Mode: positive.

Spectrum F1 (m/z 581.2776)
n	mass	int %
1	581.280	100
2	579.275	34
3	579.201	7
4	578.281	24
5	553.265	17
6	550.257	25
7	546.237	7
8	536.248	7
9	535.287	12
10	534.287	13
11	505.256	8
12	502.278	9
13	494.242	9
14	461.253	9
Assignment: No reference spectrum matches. Formula: undetermined. Neutral losses: H2O + NH3 to 546.237. It comes off at 7.9 min.

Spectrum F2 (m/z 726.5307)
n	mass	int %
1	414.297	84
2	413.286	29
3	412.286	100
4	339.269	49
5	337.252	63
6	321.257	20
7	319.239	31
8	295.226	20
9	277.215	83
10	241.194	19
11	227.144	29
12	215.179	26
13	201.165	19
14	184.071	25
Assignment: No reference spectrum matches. Formula: undetermined. It comes off at 8.0 min.

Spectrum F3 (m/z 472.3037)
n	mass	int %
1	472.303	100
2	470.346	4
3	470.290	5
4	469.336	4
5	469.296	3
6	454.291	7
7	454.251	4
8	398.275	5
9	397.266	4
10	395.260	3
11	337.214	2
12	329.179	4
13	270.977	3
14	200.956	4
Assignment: Composition C26H43NNaO5+; not identified further. This scan alone may not settle the call. It comes off at 8.9 min.

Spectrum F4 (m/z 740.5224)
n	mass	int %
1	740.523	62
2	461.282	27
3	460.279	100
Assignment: C41H75NO8P+; most likely C41H74NO8P as [M+H]+. No structure assigned. This scan alone may not settle the call. (p = 0.90). It comes off at 9.4 min.
Fragment ions: 740.523 = C41H75NO8P+ (precursor); 460.279 = C23H43NO6P+

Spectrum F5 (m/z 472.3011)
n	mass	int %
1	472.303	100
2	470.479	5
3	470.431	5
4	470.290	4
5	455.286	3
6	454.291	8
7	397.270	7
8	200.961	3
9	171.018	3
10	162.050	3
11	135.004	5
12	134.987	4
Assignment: Tentatively glycodeoxycholic acid, CC(CCC(=O)NCC(=O)O)C1CCC2C3CCC4CC(O)CCC4(C)C3CC(O)C12C or a related isomer (C26H43NO5, [M+Na]+). It comes off at 9.5 min.

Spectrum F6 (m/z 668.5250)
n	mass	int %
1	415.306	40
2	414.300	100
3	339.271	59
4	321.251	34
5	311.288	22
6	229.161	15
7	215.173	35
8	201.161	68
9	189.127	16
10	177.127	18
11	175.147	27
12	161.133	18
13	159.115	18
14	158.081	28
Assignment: Tentative composition C42H70NO5+. This ion alone may not settle the call. (p = 0.69). It comes off at 8.7 min.
Fragment ions: 414.300 = C26H40NO3+; 201.161 = C15H21+; 189.127 = C13H17O+; 177.127 = C12H17O+; 175.147 = C13H19+; 161.133 = C12H17+; 159.115 = C12H15+; 158.081 = C7H12NO3+

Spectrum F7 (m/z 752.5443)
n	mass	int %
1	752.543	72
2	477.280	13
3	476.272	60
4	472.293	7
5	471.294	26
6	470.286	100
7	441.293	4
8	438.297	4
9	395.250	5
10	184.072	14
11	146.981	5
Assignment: C44H75NNaO7+; most likely C44H75NO7 as [M+Na]+. No structure assigned. This scan alone may not settle the call. (p = 0.76). It comes off at 8.5 min.
Fragment ions: 752.543 = C44H75NNaO7+ (precursor); 441.293 = C26H42NaO4+; 395.250 = C24H36NaO3+; 184.072 = C10H11NNaO+
Structure candidates for C44H75NO7 [M+Na]+, most likely first: CCCCCCCCC=CCCCCCCCC(=O)OC1CCC2(C)C(C1)CC(O)C1C2CC(O)C2(C)C(C(C)CCC(=O)NCC(=O)O)CCC12 (in silico), p=0.10; CCCCCCCCC=CCCCCCCCC(=O)OC1CC2CC(O)CCC2(C)C2CC(O)C3(C)C(C(C)CCC(=O)NCC(=O)O)CCC3C12 (in silico), p=0.04; something else, p=0.86

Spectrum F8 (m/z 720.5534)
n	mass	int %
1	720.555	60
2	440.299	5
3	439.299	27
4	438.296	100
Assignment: Tentatively CCCCCCCCC=CCCCCCCCC(=O)OC1CCC2(C)C(CCC3C2CCC2(C)C(C(C)CCC(=O)NCC(=O)O)CCC32)C1 or a related isomer (C44H75NO5, [M+Na]+). This ion alone may not settle the call. (p = 0.60). It comes off at 9.8 min.

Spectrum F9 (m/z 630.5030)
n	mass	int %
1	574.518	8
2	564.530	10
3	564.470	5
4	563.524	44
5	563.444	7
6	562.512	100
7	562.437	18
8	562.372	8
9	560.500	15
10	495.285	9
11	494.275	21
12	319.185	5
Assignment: Likely inorganic or metal-containing ion. (p = 0.80). It comes off at 9.6 min.

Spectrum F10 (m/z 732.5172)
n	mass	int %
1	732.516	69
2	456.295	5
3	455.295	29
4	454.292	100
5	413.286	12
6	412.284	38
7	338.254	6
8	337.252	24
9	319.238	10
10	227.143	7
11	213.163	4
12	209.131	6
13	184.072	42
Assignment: Tentative composition C39H75NO9P+. This scan alone may not settle the call. (p = 0.73). It comes off at 8.5 min.
Fragment ions: 732.516 = C39H75NO9P+ (precursor); 454.292 = C21H45NO7P+; 337.252 = C24H33O+; 227.143 = C16H19O+; 213.163 = C16H21+; 209.131 = C16H17+; 184.072 = C5H15NO4P+

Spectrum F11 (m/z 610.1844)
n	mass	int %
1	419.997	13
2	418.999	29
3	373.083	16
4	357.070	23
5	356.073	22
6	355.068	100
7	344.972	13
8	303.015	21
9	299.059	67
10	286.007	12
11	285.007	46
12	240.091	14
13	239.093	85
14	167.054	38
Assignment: Likely siloxane background ion. This scan alone may not settle the call. (p = 0.93). It comes off at 9.8 min.

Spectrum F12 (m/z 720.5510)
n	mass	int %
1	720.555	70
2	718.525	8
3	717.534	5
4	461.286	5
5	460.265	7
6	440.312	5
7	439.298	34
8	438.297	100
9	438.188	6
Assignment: Tentatively CCCCCCCCC=CCCCCCCCC(=O)OC1CCC2(C)C(CCC3C2CCC2(C)C(C(C)CCC(=O)NCC(=O)O)CCC32)C1 or a related isomer (C44H75NO5, [M+Na]+). This ion alone may not settle the call. (p = 0.60). It comes off at 9.8 min.

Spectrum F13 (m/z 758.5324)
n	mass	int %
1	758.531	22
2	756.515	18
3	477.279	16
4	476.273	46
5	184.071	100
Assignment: Tentative composition C41H77NO9P+. (p = 0.65). It comes off at 8.8 min.
Fragment ions: 758.531 = C41H77NO9P+ (precursor); 476.273 = C23H43NO7P+; 184.071 = C5H15NO4P+

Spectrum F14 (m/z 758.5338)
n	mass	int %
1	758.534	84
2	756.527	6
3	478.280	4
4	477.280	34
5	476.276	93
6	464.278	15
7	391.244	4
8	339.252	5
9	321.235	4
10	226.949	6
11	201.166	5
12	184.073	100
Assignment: Tentative composition C41H77NO9P+. (p = 0.65). It comes off at 9.2 min.
Fragment ions: 758.534 = C41H77NO9P+ (precursor); 476.276 = C23H43NO7P+; 464.278 = C22H43NO7P+; 391.244 = C23H35O5+; 339.252 = C20H35O4+

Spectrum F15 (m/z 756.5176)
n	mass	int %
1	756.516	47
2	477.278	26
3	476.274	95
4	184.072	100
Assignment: A weak lead: PS 35:2, C41H76NO10P, [M+H-H2O]+. This scan alone may not settle the call. (p = 0.68). It comes off at 8.8 min.
Fragment ions: 756.516 = C41H75NO9P+ (precursor); 476.274 = C23H43NO7P+; 184.072 = C5H15NO4P+

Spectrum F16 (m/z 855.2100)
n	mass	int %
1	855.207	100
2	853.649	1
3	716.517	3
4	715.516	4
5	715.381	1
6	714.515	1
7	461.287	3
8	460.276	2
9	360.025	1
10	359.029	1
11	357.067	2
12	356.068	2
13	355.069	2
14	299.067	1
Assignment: Tentative composition C42H40NaO18+. This scan alone may not settle the call. It comes off at 9.3 min.

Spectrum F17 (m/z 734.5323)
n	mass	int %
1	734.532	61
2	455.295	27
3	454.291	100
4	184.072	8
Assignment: Tentatively CCCCCC=CCC=CCCCCCCCC(=O)OC1CCC2(C)C(CCC3C2CC(O)C2(C)C(C(C)CCC(=O)NCC(=O)O)CCC32)C1 or a related isomer (C44H73NO6, [M+Na]+). (p = 0.70). It comes off at 8.8 min.
Fragment ions: 734.532 = C44H73NNaO6+ (precursor); 184.072 = C10H11NNaO+
Structure candidates for C44H73NO6 [M+Na]+, most likely first: CCCCCC=CCC=CCCCCCCCC(=O)OC1CCC2(C)C(CCC3C2CC(O)C2(C)C(C(C)CCC(=O)NCC(=O)O)CCC32)C1, p=0.70; CCCCCC=CCC=CCCCCCCCC(=O)OC1CC2C(CCC3CC(O)CCC32C)C2CCC(C(C)CCC(=O)NCC(=O)O)C12C (in silico), p=0.04; something else, p=0.26

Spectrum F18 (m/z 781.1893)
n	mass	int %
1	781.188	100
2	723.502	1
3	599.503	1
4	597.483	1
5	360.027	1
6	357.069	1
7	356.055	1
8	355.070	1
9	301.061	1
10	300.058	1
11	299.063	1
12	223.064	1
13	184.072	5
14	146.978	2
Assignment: Likely siloxane background ion. This scan alone may not settle the call. (p = 0.93). It comes off at 9.0 min.

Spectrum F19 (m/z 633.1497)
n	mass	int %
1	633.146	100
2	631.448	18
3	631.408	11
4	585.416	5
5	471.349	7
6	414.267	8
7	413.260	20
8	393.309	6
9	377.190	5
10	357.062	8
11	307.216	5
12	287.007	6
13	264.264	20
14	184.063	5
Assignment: Likely siloxane background ion. This scan alone may not settle the call. (p = 0.93). It comes off at 8.2 min.

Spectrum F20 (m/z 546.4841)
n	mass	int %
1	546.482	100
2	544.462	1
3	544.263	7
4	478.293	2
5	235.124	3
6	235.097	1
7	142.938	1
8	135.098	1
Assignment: Tentative composition C35H64NO3+. This scan alone may not settle the call. It comes off at 9.2 min.

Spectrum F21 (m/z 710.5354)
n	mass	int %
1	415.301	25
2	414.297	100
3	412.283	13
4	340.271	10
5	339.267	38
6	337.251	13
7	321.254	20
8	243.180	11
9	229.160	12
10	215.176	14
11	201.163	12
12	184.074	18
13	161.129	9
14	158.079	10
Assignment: Likely CCC=CCC=CCC=CCCCCCCCC(=O)OC1CCC2(C)C(CCC3C2CC(O)C2(C)C(C(C)CCC(=O)NCC(=O)O)CCC32)C1 or a close isomer (C44H71NO6, [M+H]+). (p = 0.70). It comes off at 7.9 min.
Fragment ions: 414.297 = C26H40NO3+; 412.283 = C26H38NO3+; 339.267 = C24H35O+; 337.251 = C24H33O+; 321.254 = C24H33+; 215.176 = C16H23+; 201.163 = C15H21+; 184.074 = C12H10NO+; 158.079 = C7H12NO3+
Structure candidates for C44H71NO6 [M+H]+, most likely first: CCC=CCC=CCC=CCCCCCCCC(=O)OC1CCC2(C)C(CCC3C2CC(O)C2(C)C(C(C)CCC(=O)NCC(=O)O)CCC32)C1, p=0.70; something else, p=0.30

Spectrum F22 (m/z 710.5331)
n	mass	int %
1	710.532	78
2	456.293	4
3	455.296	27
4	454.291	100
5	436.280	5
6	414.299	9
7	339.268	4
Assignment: C42H73NNaO6+; most likely C42H73NO6 as [M+Na]+. No structure assigned. This scan alone may not settle the call. (p = 0.89). It comes off at 9.0 min.
Fragment ions: 710.532 = C42H73NNaO6+ (precursor); 454.291 = C26H41NNaO4+; 436.280 = C26H39NNaO3+; 339.268 = C24H35O+
Structure candidates for C42H73NO6 [M+Na]+, most likely first: CCCCCCCCCCCCCCCC(=O)OC1CCC2(C)C(CCC3C2CC(O)C2(C)C(C(C)CCC(=O)NCC(=O)O)CCC32)C1, p=0.29; CCCCCCCCCCCCCCCC(=O)OC1CCC2(C)C(C1)CC(O)C1C2CCC2(C)C(C(C)CCC(=O)NCC(=O)O)CCC12 (in silico), p=0.08; CCCCCCCCCCCCCCCC(=O)OC1CC2CC(O)CCC2(C)C2CCC3(C)C(C(C)CCC(=O)NCC(=O)O)CCC3C12 (in silico), p=0.03; something else, p=0.60

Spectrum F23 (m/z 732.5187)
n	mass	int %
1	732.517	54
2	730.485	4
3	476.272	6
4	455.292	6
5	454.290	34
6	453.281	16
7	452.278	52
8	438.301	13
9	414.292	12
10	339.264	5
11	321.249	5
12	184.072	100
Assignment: Tentative composition C39H75NO9P+. This scan alone may not settle the call. (p = 0.80). It comes off at 8.6 min.
Fragment ions: 732.517 = C39H75NO9P+ (precursor); 476.272 = C23H43NO7P+; 454.290 = C21H45NO7P+; 452.278 = C21H43NO7P+; 414.292 = C19H45NO6P+; 184.072 = C5H15NO4P+

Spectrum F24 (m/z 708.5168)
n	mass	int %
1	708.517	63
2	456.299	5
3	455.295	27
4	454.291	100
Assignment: Tentatively CCCCCCC=CCCCCCCCC(=O)OC1CCC2(C)C(CCC3C2CC(O)C2(C)C(C(C)CCC(=O)NCC(=O)O)CCC32)C1 or a related isomer (C42H71NO6, [M+Na]+). (p = 0.70). It comes off at 8.7 min.
Structure candidates for C42H71NO6 [M+Na]+, most likely first: CCCCCCC=CCCCCCCCC(=O)OC1CCC2(C)C(CCC3C2CC(O)C2(C)C(C(C)CCC(=O)NCC(=O)O)CCC32)C1, p=0.70; CCCCCCC=CCCCCCCCC(=O)OC1CC2C(CCC3CC(O)CCC32C)C2CCC(C(C)CCC(=O)NCC(=O)O)C12C (in silico), p=0.03; something else, p=0.27

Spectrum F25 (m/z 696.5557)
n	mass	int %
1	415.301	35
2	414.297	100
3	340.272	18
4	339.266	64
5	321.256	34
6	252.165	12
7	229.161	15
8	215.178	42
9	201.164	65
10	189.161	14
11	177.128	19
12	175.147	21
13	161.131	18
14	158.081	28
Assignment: Tentative composition C44H74NO5+. (p = 0.81). It comes off at 9.0 min.
Fragment ions: 414.297 = C26H40NO3+; 339.266 = C24H35O+; 321.256 = C24H33+; 215.178 = C16H23+; 201.164 = C15H21+; 177.128 = C12H17O+; 175.147 = C13H19+; 161.131 = C12H17+; 158.081 = C7H12NO3+

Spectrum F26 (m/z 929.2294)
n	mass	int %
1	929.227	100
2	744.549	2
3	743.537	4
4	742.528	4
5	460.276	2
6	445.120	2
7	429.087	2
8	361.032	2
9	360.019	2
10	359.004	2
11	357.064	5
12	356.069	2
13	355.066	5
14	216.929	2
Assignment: Likely siloxane background ion. This scan alone may not settle the call. (p = 0.93). It comes off at 9.8 min.

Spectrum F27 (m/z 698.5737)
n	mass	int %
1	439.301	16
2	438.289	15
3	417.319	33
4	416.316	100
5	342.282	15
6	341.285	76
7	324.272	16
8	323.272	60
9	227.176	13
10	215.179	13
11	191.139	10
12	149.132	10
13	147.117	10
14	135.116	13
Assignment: Tentatively CCCCCCCCC=CCCCCCCCC(=O)OC1CCC2(C)C(CCC3C2CCC2(C)C(C(C)CCC(=O)NCC(=O)O)CCC32)C1 or a related isomer (C44H75NO5, [M+H]+). (p = 0.61). It comes off at 9.8 min.
Fragment ions: 416.316 = C26H42NO3+; 341.285 = C24H37O+; 323.272 = C24H35+; 227.176 = C17H23+; 215.179 = C16H23+; 149.132 = C11H17+; 147.117 = C11H15+; 135.116 = C10H15+
Structure candidates for C44H75NO5 [M+H]+, most likely first: CCCCCCCCC=CCCCCCCCC(=O)OC1CCC2(C)C(CCC3C2CCC2(C)C(C(C)CCC(=O)NCC(=O)O)CCC32)C1, p=0.61; something else, p=0.39

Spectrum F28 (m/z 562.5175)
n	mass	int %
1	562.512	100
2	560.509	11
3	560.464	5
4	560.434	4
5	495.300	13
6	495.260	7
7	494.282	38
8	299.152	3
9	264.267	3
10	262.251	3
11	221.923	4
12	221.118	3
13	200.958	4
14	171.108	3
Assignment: Composition C36H68NO3+; not identified further. This scan alone may not settle the call. It comes off at 9.6 min.

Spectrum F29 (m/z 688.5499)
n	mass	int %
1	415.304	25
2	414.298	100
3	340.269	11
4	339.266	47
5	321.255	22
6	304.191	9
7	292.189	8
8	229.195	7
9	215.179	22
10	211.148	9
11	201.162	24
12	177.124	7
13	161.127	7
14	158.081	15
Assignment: Tentatively CCCCCCCCCCCCCCCC(=O)OC1CCC2(C)C(CCC3C2CC(O)C2(C)C(C(C)CCC(=O)NCC(=O)O)CCC32)C1 or a related isomer (C42H73NO6, [M+H]+). (p = 0.52). It comes off at 9.0 min.
Fragment ions: 415.304 = C23H43O6+; 414.298 = C26H40NO3+; 339.266 = C24H35O+; 321.255 = C24H33+; 304.191 = C18H26NO3+; 292.189 = C17H26NO3+; 229.195 = C17H25+; 215.179 = C16H23+; 211.148 = C16H19+; 201.162 = C15H21+; 158.081 = C7H12NO3+
Structure candidates for C42H73NO6 [M+H]+, most likely first: CCCCCCCCCCCCCCCC(=O)OC1CCC2(C)C(CCC3C2CC(O)C2(C)C(C(C)CCC(=O)NCC(=O)O)CCC32)C1, p=0.38; CCCCCCCCCCCCCCCC(=O)OC1CC2C(CCC3CC(O)CCC32C)C2CCC(C(C)CCC(=O)NCC(=O)O)C12C (in silico), p=0.07; CCCCCCCCCCCCCCCC(=O)OC1CC2CC(O)CCC2(C)C2CCC3(C)C(C(C)CCC(=O)NCC(=O)O)CCC3C12 (in silico), p=0.03; something else, p=0.52

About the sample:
Source given for the study: animalia
Acquired on: maXis
Preparation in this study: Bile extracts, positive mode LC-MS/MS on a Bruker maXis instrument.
Method: positive mode LC-MS/MS, maXis
Material: bile
Study: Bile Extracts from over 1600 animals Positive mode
Tags: Bile Acids, Animals, Bile Salts
